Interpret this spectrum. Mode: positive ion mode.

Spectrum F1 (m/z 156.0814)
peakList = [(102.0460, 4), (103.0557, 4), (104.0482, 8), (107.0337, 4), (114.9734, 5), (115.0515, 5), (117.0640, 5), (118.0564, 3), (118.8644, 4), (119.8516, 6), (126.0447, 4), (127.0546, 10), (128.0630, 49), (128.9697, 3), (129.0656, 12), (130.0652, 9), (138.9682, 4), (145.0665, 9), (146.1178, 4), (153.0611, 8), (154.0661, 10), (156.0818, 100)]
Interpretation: Likely formula C11H9N ([M+H]+, ion C11H10N+). Confidence 0.76. It comes off at 193 s.
Fragment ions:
- 103.0557 C8H7+ (loss of C3H3N)
- 104.0482 C7H6N+ (loss of C4H4)
- 127.0546 C10H7+ (loss of CH3N)
- 156.0818 C11H10N+ precursor
Structure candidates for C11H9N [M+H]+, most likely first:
- 0.36 4-phenylpyridine, c1ccc(-c2ccncc2)cc1
- 0.04 Benzazocine, C1=Cc2ccccc2C=CN=C1
- 0.60 none of these

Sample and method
MS platform: maXis
Study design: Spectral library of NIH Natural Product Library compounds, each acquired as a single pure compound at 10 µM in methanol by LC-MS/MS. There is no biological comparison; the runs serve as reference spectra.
Sample metadata: run type: standard; method: Bruker maXis qTOF, positive ESI, C18 reversed phase LC-MS/MS; material: natural product library compound MLS001076861
Dataset: NIH Natural Products Library
Accession: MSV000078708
